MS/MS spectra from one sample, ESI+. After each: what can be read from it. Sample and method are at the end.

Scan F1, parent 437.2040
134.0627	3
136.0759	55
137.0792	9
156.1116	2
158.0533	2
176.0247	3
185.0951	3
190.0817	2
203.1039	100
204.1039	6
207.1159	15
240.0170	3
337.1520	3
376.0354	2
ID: Ion C20H29N4O7+, likely [M+H]+ of C20H28N4O7; structure open. RT 2.7 min.

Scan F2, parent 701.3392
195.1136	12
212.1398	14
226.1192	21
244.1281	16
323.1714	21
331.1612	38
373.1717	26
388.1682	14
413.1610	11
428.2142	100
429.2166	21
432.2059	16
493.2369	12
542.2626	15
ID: Candidate ion formulas, none certain: C41H47F2N2O6+, score 0.84. If right, neutral C41H46F2N2O6, [M+H]+. RT 4.2 min.

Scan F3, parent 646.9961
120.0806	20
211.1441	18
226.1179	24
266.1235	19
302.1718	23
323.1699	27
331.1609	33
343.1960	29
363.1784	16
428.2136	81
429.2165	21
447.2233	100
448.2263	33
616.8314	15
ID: By mass alone: 120.0806 C8H10N+. Often a marker: 120.0806 (phenylalanine immonium); isomers are possible. RT 4.5 min.

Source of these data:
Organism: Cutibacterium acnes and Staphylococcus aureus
MS platform: maXis
Sample metadata: material: culture XAD16 extract; treatment: coculture; method: C18 reversed phase, maXis Q-TOF, ESI positive; strain: KPA171202 and JE2; setting: anaerobic; extract: methanol-water (4:1); medium: BHI with XAD16
Study: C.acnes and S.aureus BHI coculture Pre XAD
